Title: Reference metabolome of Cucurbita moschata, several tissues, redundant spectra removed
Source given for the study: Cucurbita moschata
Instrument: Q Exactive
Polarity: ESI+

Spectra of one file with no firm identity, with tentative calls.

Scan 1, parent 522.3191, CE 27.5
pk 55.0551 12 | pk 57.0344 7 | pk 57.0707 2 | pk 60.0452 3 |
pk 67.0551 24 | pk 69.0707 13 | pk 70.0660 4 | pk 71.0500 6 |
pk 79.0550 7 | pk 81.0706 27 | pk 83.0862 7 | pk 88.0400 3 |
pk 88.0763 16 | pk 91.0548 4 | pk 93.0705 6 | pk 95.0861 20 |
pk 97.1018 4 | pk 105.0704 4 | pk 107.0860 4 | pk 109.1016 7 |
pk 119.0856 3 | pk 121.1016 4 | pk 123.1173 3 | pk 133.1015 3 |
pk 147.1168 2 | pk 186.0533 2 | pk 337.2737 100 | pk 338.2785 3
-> Fragments with one fitting formula: 109.1016 C8H13+, 95.0861 C7H11+, 93.0705 C7H9+, 88.0763 C4H10NO+, 83.0862 C6H11+, 81.0706 C6H9+. Ranked ion formulas (unconfirmed): C25H49NO8P+ (score 0.24, explains 70%).

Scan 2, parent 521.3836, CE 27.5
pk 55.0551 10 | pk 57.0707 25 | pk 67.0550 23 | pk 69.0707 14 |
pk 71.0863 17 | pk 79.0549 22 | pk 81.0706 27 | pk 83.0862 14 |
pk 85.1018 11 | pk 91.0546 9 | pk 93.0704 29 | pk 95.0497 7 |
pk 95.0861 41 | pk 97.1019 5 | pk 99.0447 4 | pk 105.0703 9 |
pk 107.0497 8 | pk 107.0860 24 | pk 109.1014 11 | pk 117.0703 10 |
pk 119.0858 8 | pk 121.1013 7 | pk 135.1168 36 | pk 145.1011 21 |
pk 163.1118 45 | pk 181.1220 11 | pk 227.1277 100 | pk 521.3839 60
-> Best ion formula, uncertain: C31H53O6+. (p = 0.81).
Fragment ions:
- 55.0551 = C4H7+
- 57.0707 = C4H9+
- 67.0550 = C5H7+
- 69.0707 = C5H9+
- 71.0863 = C5H11+
- 79.0549 = C6H7+
- 81.0706 = C6H9+
- 83.0862 = C6H11+
- 85.1018 = C6H13+
- 91.0546 = C7H7+
- 93.0704 = C7H9+
- 95.0497 = C6H7O+
- 95.0861 = C7H11+
- 97.1019 = C7H13+
- 105.0703 = C8H9+
- 107.0497 = C7H7O+
- 107.0860 = C8H11+
- 109.1014 = C8H13+
- 117.0703 = C9H9+
- 119.0858 = C9H11+
- 121.1013 = C9H13+
- 135.1168 = C10H15+
- 145.1011 = C11H13+
- 163.1118 = C11H15O+
- 181.1220 = C11H17O2+
- 227.1277 = C12H19O4+
- 521.3839 = C31H53O6+ precursor

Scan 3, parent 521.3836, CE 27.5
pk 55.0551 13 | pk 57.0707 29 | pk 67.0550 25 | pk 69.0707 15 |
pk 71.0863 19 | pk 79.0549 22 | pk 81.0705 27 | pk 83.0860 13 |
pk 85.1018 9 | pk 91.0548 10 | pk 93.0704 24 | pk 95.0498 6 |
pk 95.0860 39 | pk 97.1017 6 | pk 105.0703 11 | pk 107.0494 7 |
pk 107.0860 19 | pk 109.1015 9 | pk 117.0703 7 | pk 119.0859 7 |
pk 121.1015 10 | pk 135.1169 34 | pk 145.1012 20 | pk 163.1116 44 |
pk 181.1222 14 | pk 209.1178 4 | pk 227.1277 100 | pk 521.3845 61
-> Best ion formula, uncertain: C31H53O6+. (p = 0.81).
Fragment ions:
- 55.0551 = C4H7+
- 57.0707 = C4H9+
- 67.0550 = C5H7+
- 69.0707 = C5H9+
- 71.0863 = C5H11+
- 79.0549 = C6H7+
- 81.0705 = C6H9+
- 83.0860 = C6H11+
- 85.1018 = C6H13+
- 91.0548 = C7H7+
- 93.0704 = C7H9+
- 95.0498 = C6H7O+
- 95.0860 = C7H11+
- 97.1017 = C7H13+
- 105.0703 = C8H9+
- 107.0494 = C7H7O+
- 107.0860 = C8H11+
- 109.1015 = C8H13+
- 117.0703 = C9H9+
- 119.0859 = C9H11+
- 121.1015 = C9H13+
- 135.1169 = C10H15+
- 145.1012 = C11H13+
- 163.1116 = C11H15O+
- 181.1222 = C11H17O2+
- 209.1178 = C12H17O3+
- 227.1277 = C12H19O4+
- 521.3845 = C31H53O6+ precursor

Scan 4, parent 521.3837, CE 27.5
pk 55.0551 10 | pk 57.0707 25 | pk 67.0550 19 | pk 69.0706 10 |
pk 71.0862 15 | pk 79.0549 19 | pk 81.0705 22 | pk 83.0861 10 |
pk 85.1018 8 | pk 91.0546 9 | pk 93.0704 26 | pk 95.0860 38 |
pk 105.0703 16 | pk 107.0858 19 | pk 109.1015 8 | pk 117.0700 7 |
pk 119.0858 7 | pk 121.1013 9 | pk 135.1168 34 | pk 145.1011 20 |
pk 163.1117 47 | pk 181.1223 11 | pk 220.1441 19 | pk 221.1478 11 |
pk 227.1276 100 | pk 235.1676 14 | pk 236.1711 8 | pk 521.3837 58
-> Best ion formula, uncertain: C31H53O6+. (p = 0.81).
Fragment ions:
- 55.0551 = C4H7+
- 57.0707 = C4H9+
- 67.0550 = C5H7+
- 69.0706 = C5H9+
- 71.0862 = C5H11+
- 79.0549 = C6H7+
- 81.0705 = C6H9+
- 83.0861 = C6H11+
- 85.1018 = C6H13+
- 91.0546 = C7H7+
- 93.0704 = C7H9+
- 95.0860 = C7H11+
- 105.0703 = C8H9+
- 107.0858 = C8H11+
- 109.1015 = C8H13+
- 117.0700 = C9H9+
- 119.0858 = C9H11+
- 121.1013 = C9H13+
- 135.1168 = C10H15+
- 145.1011 = C11H13+
- 163.1117 = C11H15O+
- 181.1223 = C11H17O2+
- 227.1276 = C12H19O4+
- 521.3837 = C31H53O6+ precursor

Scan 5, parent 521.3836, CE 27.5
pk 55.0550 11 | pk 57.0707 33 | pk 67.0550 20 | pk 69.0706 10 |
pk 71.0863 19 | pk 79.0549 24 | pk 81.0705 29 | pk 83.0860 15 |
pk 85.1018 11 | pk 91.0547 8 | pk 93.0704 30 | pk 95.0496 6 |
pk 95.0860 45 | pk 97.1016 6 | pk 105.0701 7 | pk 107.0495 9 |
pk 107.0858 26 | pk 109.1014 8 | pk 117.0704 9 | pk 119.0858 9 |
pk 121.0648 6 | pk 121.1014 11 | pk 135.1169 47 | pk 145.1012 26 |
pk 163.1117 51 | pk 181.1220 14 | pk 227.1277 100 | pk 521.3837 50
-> Best ion formula, uncertain: C31H53O6+. (p = 0.81).
Fragment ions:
- 55.0550 = C4H7+
- 57.0707 = C4H9+
- 67.0550 = C5H7+
- 69.0706 = C5H9+
- 71.0863 = C5H11+
- 79.0549 = C6H7+
- 81.0705 = C6H9+
- 83.0860 = C6H11+
- 85.1018 = C6H13+
- 91.0547 = C7H7+
- 93.0704 = C7H9+
- 95.0496 = C6H7O+
- 95.0860 = C7H11+
- 97.1016 = C7H13+
- 105.0701 = C8H9+
- 107.0495 = C7H7O+
- 107.0858 = C8H11+
- 109.1014 = C8H13+
- 117.0704 = C9H9+
- 119.0858 = C9H11+
- 121.0648 = C8H9O+
- 121.1014 = C9H13+
- 135.1169 = C10H15+
- 145.1012 = C11H13+
- 163.1117 = C11H15O+
- 181.1220 = C11H17O2+
- 227.1277 = C12H19O4+
- 521.3837 = C31H53O6+ precursor

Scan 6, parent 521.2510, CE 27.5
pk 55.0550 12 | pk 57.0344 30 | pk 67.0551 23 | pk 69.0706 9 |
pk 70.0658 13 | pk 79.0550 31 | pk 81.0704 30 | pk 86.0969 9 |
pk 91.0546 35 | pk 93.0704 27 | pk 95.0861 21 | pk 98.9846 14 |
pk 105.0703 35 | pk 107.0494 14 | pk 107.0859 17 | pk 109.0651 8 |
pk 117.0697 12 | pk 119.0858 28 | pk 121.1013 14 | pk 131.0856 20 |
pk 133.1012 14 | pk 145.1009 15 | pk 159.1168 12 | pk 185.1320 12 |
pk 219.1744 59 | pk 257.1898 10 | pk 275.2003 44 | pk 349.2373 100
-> Fragments with one fitting formula: 159.1168 C12H15+, 133.1012 C10H13+, 131.0856 C10H11+, 121.1013 C9H13+, 119.0858 C9H11+, 117.0697 C9H9+, 109.0651 C7H9O+, 107.0859 C8H11+, 107.0494 C7H7O+, 105.0703 C8H9+, 95.0861 C7H11+, 93.0704 C7H9+, 91.0546 C7H7+, 86.0969 C5H12N+, 81.0704 C6H9+, 70.0658 C4H8N+, 69.0706 C5H9+. Often a marker: 91.0546 (benzyl or tropylium); isomers are possible.

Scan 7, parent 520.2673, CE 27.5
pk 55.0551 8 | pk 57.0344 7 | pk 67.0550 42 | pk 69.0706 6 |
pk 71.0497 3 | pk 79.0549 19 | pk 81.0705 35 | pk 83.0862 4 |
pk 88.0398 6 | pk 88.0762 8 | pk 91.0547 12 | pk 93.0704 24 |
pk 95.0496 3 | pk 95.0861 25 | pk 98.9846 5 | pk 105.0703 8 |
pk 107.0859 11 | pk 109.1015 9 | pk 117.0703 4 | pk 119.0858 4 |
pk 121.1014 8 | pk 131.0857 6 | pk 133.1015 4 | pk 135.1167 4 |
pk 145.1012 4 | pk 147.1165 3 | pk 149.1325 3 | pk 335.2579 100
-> Best ion formula, uncertain: C24H43NO9P+. (p = 0.78).
Fragment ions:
- 55.0551 = C4H7+
- 57.0344 = C3H5O+
- 67.0550 = C5H7+
- 69.0706 = C5H9+
- 79.0549 = C6H7+
- 81.0705 = C6H9+
- 83.0862 = C6H11+
- 88.0398 = C3H6NO2+
- 88.0762 = C4H10NO+
- 91.0547 = C7H7+
- 93.0704 = C7H9+
- 95.0861 = C7H11+
- 98.9846 = H4O4P+
- 105.0703 = C8H9+
- 107.0859 = C8H11+
- 109.1015 = C8H13+
- 121.1014 = C9H13+
- 131.0857 = C10H11+
- 135.1167 = C10H15+
- 145.1012 = C11H13+
- 335.2579 = C21H35O3+

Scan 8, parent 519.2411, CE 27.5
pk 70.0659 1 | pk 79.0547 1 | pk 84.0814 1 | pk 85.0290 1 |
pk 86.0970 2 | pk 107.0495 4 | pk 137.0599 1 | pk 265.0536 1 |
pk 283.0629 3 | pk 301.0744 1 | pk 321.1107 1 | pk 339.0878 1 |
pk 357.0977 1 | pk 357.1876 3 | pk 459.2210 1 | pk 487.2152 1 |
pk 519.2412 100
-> Precursor loses C2H4O2 to 459.2210. Fragments with one fitting formula: 107.0495 C7H7O+, 86.0970 C5H12N+, 85.0290 C4H5O2+, 84.0814 C5H10N+, 79.0547 C6H7+. Often a marker: 86.0970 (leucine or isoleucine immonium), 84.0814 (lysine or pipecolate immonium); isomers are possible.

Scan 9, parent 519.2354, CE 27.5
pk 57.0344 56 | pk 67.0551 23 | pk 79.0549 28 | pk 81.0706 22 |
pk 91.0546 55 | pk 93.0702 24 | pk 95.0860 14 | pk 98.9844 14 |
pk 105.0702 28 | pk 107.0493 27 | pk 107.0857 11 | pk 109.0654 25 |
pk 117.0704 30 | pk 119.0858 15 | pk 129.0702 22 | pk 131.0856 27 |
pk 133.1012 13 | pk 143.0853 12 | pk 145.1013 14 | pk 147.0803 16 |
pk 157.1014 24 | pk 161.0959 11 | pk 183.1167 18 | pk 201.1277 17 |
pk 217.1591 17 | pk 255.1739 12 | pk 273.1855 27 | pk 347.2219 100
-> Fragments with one fitting formula: 157.1014 C12H13+, 145.1013 C11H13+, 133.1012 C10H13+, 131.0856 C10H11+, 129.0702 C10H9+, 119.0858 C9H11+, 117.0704 C9H9+, 109.0654 C7H9O+, 107.0857 C8H11+, 107.0493 C7H7O+, 105.0702 C8H9+, 95.0860 C7H11+, 93.0702 C7H9+, 91.0546 C7H7+, 81.0706 C6H9+, 79.0549 C6H7+. Often a marker: 91.0546 (benzyl or tropylium); isomers are possible.

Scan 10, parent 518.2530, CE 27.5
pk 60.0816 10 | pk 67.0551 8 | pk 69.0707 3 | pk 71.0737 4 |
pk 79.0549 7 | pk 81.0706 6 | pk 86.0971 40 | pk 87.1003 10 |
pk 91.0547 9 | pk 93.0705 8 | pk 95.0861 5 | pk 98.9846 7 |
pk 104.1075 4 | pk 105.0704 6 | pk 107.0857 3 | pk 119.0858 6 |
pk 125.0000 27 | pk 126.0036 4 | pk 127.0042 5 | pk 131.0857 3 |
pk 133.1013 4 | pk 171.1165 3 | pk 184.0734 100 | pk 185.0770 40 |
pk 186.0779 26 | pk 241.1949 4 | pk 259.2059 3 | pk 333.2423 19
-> Fragments with one fitting formula: 119.0858 C9H11+, 105.0704 C8H9+, 93.0705 C7H9+, 91.0547 C7H7+, 86.0971 C5H12N+, 79.0549 C6H7+.

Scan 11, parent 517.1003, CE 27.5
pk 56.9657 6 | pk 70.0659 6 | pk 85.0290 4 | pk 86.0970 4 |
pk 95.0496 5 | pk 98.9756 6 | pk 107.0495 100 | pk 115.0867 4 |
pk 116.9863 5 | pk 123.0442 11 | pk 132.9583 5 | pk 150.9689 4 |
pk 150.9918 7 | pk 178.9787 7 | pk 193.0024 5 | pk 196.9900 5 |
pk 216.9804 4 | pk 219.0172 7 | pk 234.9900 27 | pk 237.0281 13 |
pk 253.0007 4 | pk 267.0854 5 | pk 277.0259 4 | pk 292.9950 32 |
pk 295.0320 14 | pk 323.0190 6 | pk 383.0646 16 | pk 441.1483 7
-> Fragments with one fitting formula: 123.0442 C7H7O2+, 107.0495 C7H7O+.

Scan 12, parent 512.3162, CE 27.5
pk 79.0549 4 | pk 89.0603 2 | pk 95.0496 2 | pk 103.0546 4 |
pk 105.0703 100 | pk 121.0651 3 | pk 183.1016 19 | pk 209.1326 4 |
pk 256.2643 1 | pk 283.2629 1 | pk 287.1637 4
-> Best ion formula, uncertain: C34H42NO3+. (p = 0.68).
Fragment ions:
- 79.0549 = C6H7+
- 105.0703 = C8H9+
- 183.1016 = C10H15O3+
- 209.1326 = C16H17+

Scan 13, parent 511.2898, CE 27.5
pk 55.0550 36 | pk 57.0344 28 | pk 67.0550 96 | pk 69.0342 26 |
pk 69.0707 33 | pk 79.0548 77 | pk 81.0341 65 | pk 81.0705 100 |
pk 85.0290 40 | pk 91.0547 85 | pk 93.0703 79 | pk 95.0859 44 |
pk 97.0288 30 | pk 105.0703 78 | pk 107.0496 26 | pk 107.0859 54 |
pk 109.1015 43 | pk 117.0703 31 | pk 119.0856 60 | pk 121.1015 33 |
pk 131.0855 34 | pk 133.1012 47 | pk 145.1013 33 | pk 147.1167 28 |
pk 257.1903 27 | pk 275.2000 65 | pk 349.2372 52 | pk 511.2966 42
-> Best ion formula, uncertain: C27H43O9+. (p = 0.81).
Fragment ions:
- 55.0550 = C4H7+
- 57.0344 = C3H5O+
- 67.0550 = C5H7+
- 69.0342 = C4H5O+
- 69.0707 = C5H9+
- 79.0548 = C6H7+
- 81.0341 = C5H5O+
- 81.0705 = C6H9+
- 85.0290 = C4H5O2+
- 91.0547 = C7H7+
- 93.0703 = C7H9+
- 95.0859 = C7H11+
- 97.0288 = C5H5O2+
- 105.0703 = C8H9+
- 107.0496 = C7H7O+
- 107.0859 = C8H11+
- 109.1015 = C8H13+
- 117.0703 = C9H9+
- 119.0856 = C9H11+
- 121.1015 = C9H13+
- 131.0855 = C10H11+
- 133.1012 = C10H13+
- 145.1013 = C11H13+
- 147.1167 = C11H15+
- 257.1903 = C18H25O+
- 349.2372 = C21H33O4+
- 511.2966 = C27H43O9+ precursor

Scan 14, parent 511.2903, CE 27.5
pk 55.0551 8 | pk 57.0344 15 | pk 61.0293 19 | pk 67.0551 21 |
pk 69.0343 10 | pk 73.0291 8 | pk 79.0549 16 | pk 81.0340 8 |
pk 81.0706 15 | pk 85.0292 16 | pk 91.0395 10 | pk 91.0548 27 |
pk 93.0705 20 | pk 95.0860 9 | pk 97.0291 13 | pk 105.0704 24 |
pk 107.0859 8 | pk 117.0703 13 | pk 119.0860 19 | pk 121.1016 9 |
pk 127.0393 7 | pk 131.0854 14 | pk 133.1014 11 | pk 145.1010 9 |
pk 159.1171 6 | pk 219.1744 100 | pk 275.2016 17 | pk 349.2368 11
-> Best ion formula, uncertain: C27H43O9+. (p = 0.78).
Fragment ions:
- 55.0551 = C4H7+
- 57.0344 = C3H5O+
- 61.0293 = C2H5O2+
- 67.0551 = C5H7+
- 69.0343 = C4H5O+
- 73.0291 = C3H5O2+
- 79.0549 = C6H7+
- 81.0340 = C5H5O+
- 81.0706 = C6H9+
- 85.0292 = C4H5O2+
- 91.0395 = C3H7O3+
- 91.0548 = C7H7+
- 93.0705 = C7H9+
- 95.0860 = C7H11+
- 97.0291 = C5H5O2+
- 105.0704 = C8H9+
- 107.0859 = C8H11+
- 117.0703 = C9H9+
- 119.0860 = C9H11+
- 121.1016 = C9H13+
- 127.0393 = C6H7O3+
- 131.0854 = C10H11+
- 133.1014 = C10H13+
- 145.1010 = C11H13+
- 159.1171 = C12H15+
- 219.1744 = C15H23O+
- 275.2016 = C18H27O2+

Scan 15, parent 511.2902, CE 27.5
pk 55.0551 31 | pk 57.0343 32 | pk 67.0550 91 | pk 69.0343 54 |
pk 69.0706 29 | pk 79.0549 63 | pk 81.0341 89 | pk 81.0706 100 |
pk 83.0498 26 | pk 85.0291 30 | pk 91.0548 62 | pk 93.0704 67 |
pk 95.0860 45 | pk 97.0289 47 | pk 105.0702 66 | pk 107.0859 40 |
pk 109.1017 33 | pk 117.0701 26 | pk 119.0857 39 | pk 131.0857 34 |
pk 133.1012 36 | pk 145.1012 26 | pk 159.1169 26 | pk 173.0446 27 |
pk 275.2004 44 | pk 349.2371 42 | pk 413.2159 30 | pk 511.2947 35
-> Best ion formula, uncertain: C27H43O9+. (p = 0.81).
Fragment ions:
- 55.0551 = C4H7+
- 57.0343 = C3H5O+
- 67.0550 = C5H7+
- 69.0343 = C4H5O+
- 69.0706 = C5H9+
- 79.0549 = C6H7+
- 81.0341 = C5H5O+
- 81.0706 = C6H9+
- 83.0498 = C5H7O+
- 85.0291 = C4H5O2+
- 91.0548 = C7H7+
- 93.0704 = C7H9+
- 95.0860 = C7H11+
- 97.0289 = C5H5O2+
- 105.0702 = C8H9+
- 107.0859 = C8H11+
- 109.1017 = C8H13+
- 117.0701 = C9H9+
- 119.0857 = C9H11+
- 131.0857 = C10H11+
- 133.1012 = C10H13+
- 145.1012 = C11H13+
- 159.1169 = C12H15+
- 173.0446 = C7H9O5+
- 275.2004 = C18H27O2+
- 511.2947 = C27H43O9+ precursor

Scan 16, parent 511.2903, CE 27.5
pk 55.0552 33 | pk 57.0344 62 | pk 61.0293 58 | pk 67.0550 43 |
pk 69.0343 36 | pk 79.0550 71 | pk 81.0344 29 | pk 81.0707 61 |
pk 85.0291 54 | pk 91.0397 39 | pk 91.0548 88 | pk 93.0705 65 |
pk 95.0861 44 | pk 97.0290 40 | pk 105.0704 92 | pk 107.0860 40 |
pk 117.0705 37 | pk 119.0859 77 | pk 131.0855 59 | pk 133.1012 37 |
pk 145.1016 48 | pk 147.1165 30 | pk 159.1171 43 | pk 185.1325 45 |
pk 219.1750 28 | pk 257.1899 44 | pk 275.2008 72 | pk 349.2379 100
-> Precursor loses C6H10O5 to 349.2379. Fragments with one fitting formula: 159.1171 C12H15+, 145.1016 C11H13+, 133.1012 C10H13+, 131.0855 C10H11+, 119.0859 C9H11+, 117.0705 C9H9+, 107.0860 C8H11+, 105.0704 C8H9+, 97.0290 C5H5O2+, 95.0861 C7H11+, 93.0705 C7H9+, 91.0548 C7H7+, 91.0397 C3H7O3+, 85.0291 C4H5O2+. Often a marker: 91.0548 (benzyl or tropylium); isomers are possible.

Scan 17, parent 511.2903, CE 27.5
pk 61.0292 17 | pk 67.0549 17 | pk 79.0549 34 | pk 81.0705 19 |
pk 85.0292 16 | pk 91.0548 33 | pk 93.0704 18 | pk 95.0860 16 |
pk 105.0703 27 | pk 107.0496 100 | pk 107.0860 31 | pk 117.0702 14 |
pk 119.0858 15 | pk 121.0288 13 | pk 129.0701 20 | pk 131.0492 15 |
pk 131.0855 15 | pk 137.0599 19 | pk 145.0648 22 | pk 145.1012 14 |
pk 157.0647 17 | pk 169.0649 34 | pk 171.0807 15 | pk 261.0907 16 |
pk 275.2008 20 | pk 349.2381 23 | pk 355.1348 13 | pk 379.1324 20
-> Precursor loses C6H10O5 to 349.2381. Fragments with one fitting formula: 157.0647 C11H9O+, 145.1012 C11H13+, 145.0648 C10H9O+, 131.0855 C10H11+, 131.0492 C9H7O+, 129.0701 C10H9+, 119.0858 C9H11+, 117.0702 C9H9+, 107.0860 C8H11+, 107.0496 C7H7O+, 105.0703 C8H9+, 95.0860 C7H11+, 93.0704 C7H9+, 91.0548 C7H7+, 85.0292 C4H5O2+, 81.0705 C6H9+, 79.0549 C6H7+. Often a marker: 91.0548 (benzyl or tropylium); isomers are possible.

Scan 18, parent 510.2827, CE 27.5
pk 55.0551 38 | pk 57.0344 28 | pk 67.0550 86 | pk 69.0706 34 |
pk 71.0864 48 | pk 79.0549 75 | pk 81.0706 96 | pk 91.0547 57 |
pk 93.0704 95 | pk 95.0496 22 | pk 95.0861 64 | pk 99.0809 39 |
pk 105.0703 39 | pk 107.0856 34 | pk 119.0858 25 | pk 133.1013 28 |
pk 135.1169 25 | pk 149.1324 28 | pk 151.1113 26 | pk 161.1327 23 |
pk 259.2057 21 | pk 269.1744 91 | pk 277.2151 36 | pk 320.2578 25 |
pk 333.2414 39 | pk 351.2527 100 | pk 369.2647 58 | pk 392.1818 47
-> Precursor loses C2H8NO4P to 369.2647. Fragments with one fitting formula: 161.1327 C12H17+, 149.1324 C11H17+, 135.1169 C10H15+, 133.1013 C10H13+, 119.0858 C9H11+, 107.0856 C8H11+, 105.0703 C8H9+, 99.0809 C6H11O+, 95.0861 C7H11+, 95.0496 C6H7O+, 93.0704 C7H9+, 91.0547 C7H7+, 81.0706 C6H9+, 79.0549 C6H7+. Often a marker: 91.0547 (benzyl or tropylium); isomers are possible.

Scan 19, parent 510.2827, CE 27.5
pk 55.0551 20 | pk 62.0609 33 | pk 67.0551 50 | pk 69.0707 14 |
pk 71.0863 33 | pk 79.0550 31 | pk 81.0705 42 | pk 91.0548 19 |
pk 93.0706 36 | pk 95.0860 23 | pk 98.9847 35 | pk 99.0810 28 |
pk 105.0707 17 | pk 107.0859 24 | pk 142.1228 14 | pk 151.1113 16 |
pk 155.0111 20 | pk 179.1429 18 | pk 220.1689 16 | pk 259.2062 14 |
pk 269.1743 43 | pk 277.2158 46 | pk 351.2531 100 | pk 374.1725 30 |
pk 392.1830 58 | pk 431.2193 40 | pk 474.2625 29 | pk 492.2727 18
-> Best ion formula, uncertain: C23H45NO9P+. (p = 0.50).
Fragment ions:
- 55.0551 = C4H7+
- 62.0609 = C2H8NO+
- 67.0551 = C5H7+
- 69.0707 = C5H9+
- 71.0863 = C5H11+
- 79.0550 = C6H7+
- 81.0705 = C6H9+
- 91.0548 = C7H7+
- 93.0706 = C7H9+
- 95.0860 = C7H11+
- 98.9847 = H4O4P+
- 99.0810 = C6H11O+
- 105.0707 = C8H9+
- 107.0859 = C8H11+
- 142.1228 = C8H16NO+
- 151.1113 = C10H15O+
- 155.0111 = C3H8O5P+
- 179.1429 = C12H19O+
- 259.2062 = C18H27O+
- 351.2531 = C21H35O4+
- 431.2193 = C21H36O7P+ (loss of C2H9NO2)
- 474.2625 = C23H41NO7P+ (loss of 2 H2O)
- 492.2727 = C23H43NO8P+ (loss of H2O)
